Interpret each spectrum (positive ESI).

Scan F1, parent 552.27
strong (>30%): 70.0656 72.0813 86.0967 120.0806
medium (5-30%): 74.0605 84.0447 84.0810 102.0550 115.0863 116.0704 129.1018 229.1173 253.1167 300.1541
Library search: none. No confident formula. Small ions: 120.0806 C8H10N+, 116.0704 C5H10NO2+, 115.0863 C5H11N2O+, 102.0550 C4H8NO2+, 86.0967 C5H12N+, 84.0810 C5H10N+, 84.0447 C4H6NO+, 74.0605 C3H8NO+, 72.0813 C4H10N+, 70.0656 C4H8N+. Often a marker: 120.0806 (phenylalanine immonium), 86.0967 (leucine or isoleucine immonium), 70.0656 (proline immonium); isomers are possible. Eluted at 9.1 min.

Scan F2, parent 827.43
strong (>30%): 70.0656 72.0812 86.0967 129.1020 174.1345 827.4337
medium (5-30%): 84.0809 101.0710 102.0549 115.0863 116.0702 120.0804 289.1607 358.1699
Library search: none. No confident formula. Small ions: 120.0804 C8H10N+, 116.0702 C5H10NO2+, 115.0863 C5H11N2O+, 102.0549 C4H8NO2+, 101.0710 C4H9N2O+, 86.0967 C5H12N+, 84.0809 C5H10N+, 72.0812 C4H10N+, 70.0656 C4H8N+. Often a marker: 120.0804 (phenylalanine immonium), 86.0967 (leucine or isoleucine immonium), 84.0809 (lysine or pipecolate immonium); isomers are possible. Eluted at 9.1 min.

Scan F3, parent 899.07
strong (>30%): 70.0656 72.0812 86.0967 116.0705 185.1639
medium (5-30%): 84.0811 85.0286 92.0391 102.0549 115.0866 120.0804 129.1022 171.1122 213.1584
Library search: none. No confident formula. Small ions: 120.0804 C8H10N+, 116.0705 C5H10NO2+, 115.0866 C5H11N2O+, 102.0549 C4H8NO2+, 86.0967 C5H12N+, 85.0286 C4H5O2+, 84.0811 C5H10N+, 72.0812 C4H10N+, 70.0656 C4H8N+. Often a marker: 86.0967 (leucine or isoleucine immonium), 70.0656 (proline immonium); isomers are possible. Eluted at 9.1 min.

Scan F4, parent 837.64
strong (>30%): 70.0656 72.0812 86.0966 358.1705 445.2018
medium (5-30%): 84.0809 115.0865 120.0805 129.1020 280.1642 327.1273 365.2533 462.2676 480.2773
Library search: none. No confident formula. Small ions: 120.0805 C8H10N+, 115.0865 C5H11N2O+, 86.0966 C5H12N+, 84.0809 C5H10N+, 72.0812 C4H10N+, 70.0656 C4H8N+. Often a marker: 120.0805 (phenylalanine immonium), 86.0966 (leucine or isoleucine immonium), 84.0809 (lysine or pipecolate immonium); isomers are possible. Eluted at 9.1 min.

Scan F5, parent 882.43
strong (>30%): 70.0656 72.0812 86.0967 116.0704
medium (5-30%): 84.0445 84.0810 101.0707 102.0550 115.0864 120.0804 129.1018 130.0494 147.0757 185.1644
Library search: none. No confident formula. Small ions: 120.0804 C8H10N+, 116.0704 C5H10NO2+, 115.0864 C5H11N2O+, 102.0550 C4H8NO2+, 101.0707 C4H9N2O+, 86.0967 C5H12N+, 84.0810 C5H10N+, 84.0445 C4H6NO+, 72.0812 C4H10N+, 70.0656 C4H8N+. Often a marker: 86.0967 (leucine or isoleucine immonium), 70.0656 (proline immonium); isomers are possible. Eluted at 9.1 min.

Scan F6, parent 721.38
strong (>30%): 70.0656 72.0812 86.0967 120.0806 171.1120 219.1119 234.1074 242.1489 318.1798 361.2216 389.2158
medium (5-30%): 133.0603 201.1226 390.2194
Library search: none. No confident formula. Small ions: 120.0806 C8H10N+, 86.0967 C5H12N+, 72.0812 C4H10N+, 70.0656 C4H8N+. Often a marker: 120.0806 (phenylalanine immonium), 86.0967 (leucine or isoleucine immonium), 70.0656 (proline immonium); isomers are possible. Eluted at 9.1 min.

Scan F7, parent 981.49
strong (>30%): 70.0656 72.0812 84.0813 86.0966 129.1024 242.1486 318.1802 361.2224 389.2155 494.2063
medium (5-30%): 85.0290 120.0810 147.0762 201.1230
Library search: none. No confident formula. Small ions: 147.0762 C5H11N2O3+, 120.0810 C8H10N+, 86.0966 C5H12N+, 85.0290 C4H5O2+, 84.0813 C5H10N+, 72.0812 C4H10N+, 70.0656 C4H8N+. Often a marker: 120.0810 (phenylalanine immonium), 86.0966 (leucine or isoleucine immonium), 84.0813 (lysine or pipecolate immonium); isomers are possible. Eluted at 9.1 min.

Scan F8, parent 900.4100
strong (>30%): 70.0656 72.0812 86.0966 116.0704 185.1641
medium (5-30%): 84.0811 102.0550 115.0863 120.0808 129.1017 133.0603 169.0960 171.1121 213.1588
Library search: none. No confident formula. Small ions: 120.0808 C8H10N+, 116.0704 C5H10NO2+, 115.0863 C5H11N2O+, 102.0550 C4H8NO2+, 86.0966 C5H12N+, 84.0811 C5H10N+, 72.0812 C4H10N+, 70.0656 C4H8N+. Often a marker: 86.0966 (leucine or isoleucine immonium), 70.0656 (proline immonium); isomers are possible. Eluted at 9.2 min.

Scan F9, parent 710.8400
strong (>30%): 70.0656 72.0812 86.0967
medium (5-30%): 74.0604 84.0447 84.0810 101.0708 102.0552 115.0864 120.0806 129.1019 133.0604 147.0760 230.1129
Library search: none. No confident formula. Small ions: 120.0806 C8H10N+, 115.0864 C5H11N2O+, 102.0552 C4H8NO2+, 101.0708 C4H9N2O+, 86.0967 C5H12N+, 84.0810 C5H10N+, 84.0447 C4H6NO+, 74.0604 C3H8NO+, 72.0812 C4H10N+, 70.0656 C4H8N+. Often a marker: 120.0806 (phenylalanine immonium), 86.0967 (leucine or isoleucine immonium), 84.0810 (lysine or pipecolate immonium); isomers are possible. Eluted at 9.2 min.

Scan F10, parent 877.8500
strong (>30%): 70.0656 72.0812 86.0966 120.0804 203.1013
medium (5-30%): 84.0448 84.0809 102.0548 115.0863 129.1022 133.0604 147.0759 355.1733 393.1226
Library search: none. No confident formula. Small ions: 120.0804 C8H10N+, 115.0863 C5H11N2O+, 102.0548 C4H8NO2+, 86.0966 C5H12N+, 84.0809 C5H10N+, 84.0448 C4H6NO+, 72.0812 C4H10N+, 70.0656 C4H8N+. Often a marker: 120.0804 (phenylalanine immonium), 86.0966 (leucine or isoleucine immonium), 84.0809 (lysine or pipecolate immonium); isomers are possible. Eluted at 9.2 min.

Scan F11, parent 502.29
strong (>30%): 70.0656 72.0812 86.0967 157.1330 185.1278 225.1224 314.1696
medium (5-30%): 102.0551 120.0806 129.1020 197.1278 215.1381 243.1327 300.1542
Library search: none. No confident formula. Small ions: 120.0806 C8H10N+, 102.0551 C4H8NO2+, 86.0967 C5H12N+, 72.0812 C4H10N+, 70.0656 C4H8N+. Often a marker: 120.0806 (phenylalanine immonium), 86.0967 (leucine or isoleucine immonium), 70.0656 (proline immonium); isomers are possible. Eluted at 9.2 min.

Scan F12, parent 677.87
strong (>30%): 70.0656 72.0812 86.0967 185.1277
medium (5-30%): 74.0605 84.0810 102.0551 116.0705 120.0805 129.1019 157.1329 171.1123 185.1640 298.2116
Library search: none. No confident formula. Small ions: 120.0805 C8H10N+, 116.0705 C5H10NO2+, 102.0551 C4H8NO2+, 86.0967 C5H12N+, 84.0810 C5H10N+, 74.0605 C3H8NO+, 72.0812 C4H10N+, 70.0656 C4H8N+. Often a marker: 86.0967 (leucine or isoleucine immonium), 70.0656 (proline immonium); isomers are possible. Eluted at 9.2 min.

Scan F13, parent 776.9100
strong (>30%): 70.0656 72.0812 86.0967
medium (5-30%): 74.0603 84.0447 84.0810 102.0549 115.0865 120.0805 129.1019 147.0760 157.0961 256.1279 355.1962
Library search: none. No confident formula. Small ions: 120.0805 C8H10N+, 115.0865 C5H11N2O+, 102.0549 C4H8NO2+, 86.0967 C5H12N+, 84.0810 C5H10N+, 84.0447 C4H6NO+, 74.0603 C3H8NO+, 72.0812 C4H10N+, 70.0656 C4H8N+. Often a marker: 120.0805 (phenylalanine immonium), 86.0967 (leucine or isoleucine immonium), 84.0810 (lysine or pipecolate immonium); isomers are possible. Eluted at 9.2 min.

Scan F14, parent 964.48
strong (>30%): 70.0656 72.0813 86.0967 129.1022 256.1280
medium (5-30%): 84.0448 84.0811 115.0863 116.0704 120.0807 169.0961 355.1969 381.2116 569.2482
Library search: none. No confident formula. Small ions: 120.0807 C8H10N+, 116.0704 C5H10NO2+, 115.0863 C5H11N2O+, 86.0967 C5H12N+, 84.0811 C5H10N+, 84.0448 C4H6NO+, 72.0813 C4H10N+, 70.0656 C4H8N+. Often a marker: 120.0807 (phenylalanine immonium), 86.0967 (leucine or isoleucine immonium), 84.0811 (lysine or pipecolate immonium); isomers are possible. Eluted at 9.2 min.

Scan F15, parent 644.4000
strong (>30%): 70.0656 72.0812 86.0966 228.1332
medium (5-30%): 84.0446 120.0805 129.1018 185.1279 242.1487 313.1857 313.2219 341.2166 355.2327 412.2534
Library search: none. No confident formula. Small ions: 120.0805 C8H10N+, 86.0966 C5H12N+, 84.0446 C4H6NO+, 72.0812 C4H10N+, 70.0656 C4H8N+. Often a marker: 120.0805 (phenylalanine immonium), 86.0966 (leucine or isoleucine immonium), 70.0656 (proline immonium); isomers are possible. Eluted at 9.2 min.

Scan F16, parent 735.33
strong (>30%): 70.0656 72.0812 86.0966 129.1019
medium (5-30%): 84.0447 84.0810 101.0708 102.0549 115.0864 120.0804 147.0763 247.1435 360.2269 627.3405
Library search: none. No confident formula. Small ions: 147.0763 C5H11N2O3+, 120.0804 C8H10N+, 115.0864 C5H11N2O+, 102.0549 C4H8NO2+, 101.0708 C4H9N2O+, 86.0966 C5H12N+, 84.0810 C5H10N+, 84.0447 C4H6NO+, 72.0812 C4H10N+, 70.0656 C4H8N+. Often a marker: 120.0804 (phenylalanine immonium), 86.0966 (leucine or isoleucine immonium), 84.0810 (lysine or pipecolate immonium); isomers are possible. Eluted at 9.2 min.

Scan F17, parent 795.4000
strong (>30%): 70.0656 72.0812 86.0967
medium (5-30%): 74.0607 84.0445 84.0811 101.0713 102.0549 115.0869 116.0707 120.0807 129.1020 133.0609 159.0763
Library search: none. No confident formula. Small ions: 159.0763 C6H11N2O3+, 120.0807 C8H10N+, 116.0707 C5H10NO2+, 115.0869 C5H11N2O+, 102.0549 C4H8NO2+, 101.0713 C4H9N2O+, 86.0967 C5H12N+, 84.0811 C5H10N+, 84.0445 C4H6NO+, 74.0607 C3H8NO+, 72.0812 C4H10N+, 70.0656 C4H8N+. Often a marker: 120.0807 (phenylalanine immonium), 86.0967 (leucine or isoleucine immonium), 84.0811 (lysine or pipecolate immonium); isomers are possible. Eluted at 9.2 min.

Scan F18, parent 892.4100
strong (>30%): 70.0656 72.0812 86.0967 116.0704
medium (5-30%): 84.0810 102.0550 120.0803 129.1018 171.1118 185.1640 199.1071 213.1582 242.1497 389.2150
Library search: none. No confident formula. Small ions: 120.0803 C8H10N+, 116.0704 C5H10NO2+, 102.0550 C4H8NO2+, 86.0967 C5H12N+, 84.0810 C5H10N+, 72.0812 C4H10N+, 70.0656 C4H8N+. Often a marker: 86.0967 (leucine or isoleucine immonium), 70.0656 (proline immonium); isomers are possible. Eluted at 9.2 min.

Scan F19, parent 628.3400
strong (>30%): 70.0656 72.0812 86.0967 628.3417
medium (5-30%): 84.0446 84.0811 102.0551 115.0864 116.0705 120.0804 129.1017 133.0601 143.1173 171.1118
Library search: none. No confident formula. Small ions: 120.0804 C8H10N+, 116.0705 C5H10NO2+, 115.0864 C5H11N2O+, 102.0551 C4H8NO2+, 86.0967 C5H12N+, 84.0811 C5H10N+, 84.0446 C4H6NO+, 72.0812 C4H10N+, 70.0656 C4H8N+. Often a marker: 120.0804 (phenylalanine immonium), 86.0967 (leucine or isoleucine immonium), 70.0656 (proline immonium); isomers are possible. Eluted at 9.3 min.

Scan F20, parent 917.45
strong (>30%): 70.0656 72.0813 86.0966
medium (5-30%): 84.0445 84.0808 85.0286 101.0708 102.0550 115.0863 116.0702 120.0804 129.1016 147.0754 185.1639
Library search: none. No confident formula. Small ions: 120.0804 C8H10N+, 116.0702 C5H10NO2+, 115.0863 C5H11N2O+, 102.0550 C4H8NO2+, 101.0708 C4H9N2O+, 86.0966 C5H12N+, 85.0286 C4H5O2+, 84.0808 C5H10N+, 84.0445 C4H6NO+, 72.0813 C4H10N+, 70.0656 C4H8N+. Often a marker: 86.0966 (leucine or isoleucine immonium), 84.0808 (lysine or pipecolate immonium), 84.0445 (glutamate or glutamine fragment); isomers are possible. Eluted at 9.3 min.

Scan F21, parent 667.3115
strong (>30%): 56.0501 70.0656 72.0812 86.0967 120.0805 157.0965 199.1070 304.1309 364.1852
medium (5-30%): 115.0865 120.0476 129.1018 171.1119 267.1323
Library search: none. No confident formula. Small ions: 120.0805 C8H10N+, 115.0865 C5H11N2O+, 86.0967 C5H12N+, 72.0812 C4H10N+, 70.0656 C4H8N+, 56.0501 C3H6N+. Often a marker: 120.0805 (phenylalanine immonium), 86.0967 (leucine or isoleucine immonium), 70.0656 (proline immonium); isomers are possible. Eluted at 9.3 min.

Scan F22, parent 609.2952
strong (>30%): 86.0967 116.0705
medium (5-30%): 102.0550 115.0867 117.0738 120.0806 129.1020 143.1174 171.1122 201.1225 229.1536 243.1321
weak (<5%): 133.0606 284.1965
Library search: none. No confident formula. Small ions: 120.0806 C8H10N+, 116.0705 C5H10NO2+, 115.0867 C5H11N2O+, 102.0550 C4H8NO2+, 86.0967 C5H12N+. Often a marker: 120.0806 (phenylalanine immonium), 86.0967 (leucine or isoleucine immonium); isomers are possible. Eluted at 9.3 min.

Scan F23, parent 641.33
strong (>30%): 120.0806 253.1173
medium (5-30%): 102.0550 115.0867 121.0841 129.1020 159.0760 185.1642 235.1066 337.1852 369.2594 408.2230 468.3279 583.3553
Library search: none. No confident formula. Small ions: 120.0806 C8H10N+, 115.0867 C5H11N2O+, 102.0550 C4H8NO2+. Often a marker: 120.0806 (phenylalanine immonium); isomers are possible. Eluted at 9.3 min.

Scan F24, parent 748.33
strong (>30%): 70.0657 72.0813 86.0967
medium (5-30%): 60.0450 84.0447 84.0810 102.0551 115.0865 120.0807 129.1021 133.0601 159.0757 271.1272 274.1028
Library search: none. No confident formula. Small ions: 120.0807 C8H10N+, 115.0865 C5H11N2O+, 102.0551 C4H8NO2+, 86.0967 C5H12N+, 84.0810 C5H10N+, 84.0447 C4H6NO+, 72.0813 C4H10N+, 70.0657 C4H8N+, 60.0450 C2H6NO+. Often a marker: 120.0807 (phenylalanine immonium), 86.0967 (leucine or isoleucine immonium), 84.0810 (lysine or pipecolate immonium); isomers are possible. Eluted at 9.3 min.

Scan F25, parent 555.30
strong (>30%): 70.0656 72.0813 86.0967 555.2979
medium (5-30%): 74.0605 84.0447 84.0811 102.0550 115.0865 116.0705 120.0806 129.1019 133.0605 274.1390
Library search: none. No confident formula. Small ions: 120.0806 C8H10N+, 116.0705 C5H10NO2+, 115.0865 C5H11N2O+, 102.0550 C4H8NO2+, 86.0967 C5H12N+, 84.0811 C5H10N+, 84.0447 C4H6NO+, 74.0605 C3H8NO+, 72.0813 C4H10N+, 70.0656 C4H8N+. Often a marker: 120.0806 (phenylalanine immonium), 86.0967 (leucine or isoleucine immonium), 70.0656 (proline immonium); isomers are possible. Eluted at 9.3 min.

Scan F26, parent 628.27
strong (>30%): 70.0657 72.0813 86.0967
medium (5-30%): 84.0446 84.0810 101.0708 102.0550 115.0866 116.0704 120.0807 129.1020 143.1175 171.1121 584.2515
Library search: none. No confident formula. Small ions: 120.0807 C8H10N+, 116.0704 C5H10NO2+, 115.0866 C5H11N2O+, 102.0550 C4H8NO2+, 101.0708 C4H9N2O+, 86.0967 C5H12N+, 84.0810 C5H10N+, 84.0446 C4H6NO+, 72.0813 C4H10N+, 70.0657 C4H8N+. Often a marker: 120.0807 (phenylalanine immonium), 86.0967 (leucine or isoleucine immonium), 70.0657 (proline immonium); isomers are possible. Eluted at 9.3 min.

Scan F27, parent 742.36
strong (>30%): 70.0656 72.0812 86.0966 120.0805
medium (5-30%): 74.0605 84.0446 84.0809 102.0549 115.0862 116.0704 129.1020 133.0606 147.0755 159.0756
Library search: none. No confident formula. Small ions: 120.0805 C8H10N+, 116.0704 C5H10NO2+, 115.0862 C5H11N2O+, 102.0549 C4H8NO2+, 86.0966 C5H12N+, 84.0809 C5H10N+, 84.0446 C4H6NO+, 74.0605 C3H8NO+, 72.0812 C4H10N+, 70.0656 C4H8N+. Often a marker: 120.0805 (phenylalanine immonium), 86.0966 (leucine or isoleucine immonium), 70.0656 (proline immonium); isomers are possible. Eluted at 9.3 min.

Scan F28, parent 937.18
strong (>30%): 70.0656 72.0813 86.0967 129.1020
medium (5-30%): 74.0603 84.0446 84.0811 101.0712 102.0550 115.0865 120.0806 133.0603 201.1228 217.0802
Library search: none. No confident formula. Small ions: 120.0806 C8H10N+, 115.0865 C5H11N2O+, 102.0550 C4H8NO2+, 101.0712 C4H9N2O+, 86.0967 C5H12N+, 84.0811 C5H10N+, 84.0446 C4H6NO+, 74.0603 C3H8NO+, 72.0813 C4H10N+, 70.0656 C4H8N+. Often a marker: 120.0806 (phenylalanine immonium), 86.0967 (leucine or isoleucine immonium), 84.0811 (lysine or pipecolate immonium); isomers are possible. Eluted at 9.3 min.

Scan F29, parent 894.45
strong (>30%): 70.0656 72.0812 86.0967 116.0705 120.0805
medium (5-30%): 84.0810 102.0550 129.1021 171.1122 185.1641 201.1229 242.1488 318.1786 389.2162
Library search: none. No confident formula. Small ions: 120.0805 C8H10N+, 116.0705 C5H10NO2+, 102.0550 C4H8NO2+, 86.0967 C5H12N+, 84.0810 C5H10N+, 72.0812 C4H10N+, 70.0656 C4H8N+. Often a marker: 120.0805 (phenylalanine immonium), 86.0967 (leucine or isoleucine immonium), 84.0810 (lysine or pipecolate immonium); isomers are possible. Eluted at 9.3 min.

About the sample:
Source: Nostoc punctiforme
Acquired on: Q Exactive
Preparation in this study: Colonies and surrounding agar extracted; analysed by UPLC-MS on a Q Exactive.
Strain: ATCC 29133 (PCC 73102)
Genotype: pks2 knockout
Extract: agar surrounding colonies
Data set: Nostoc punctiforme ATCC 29133
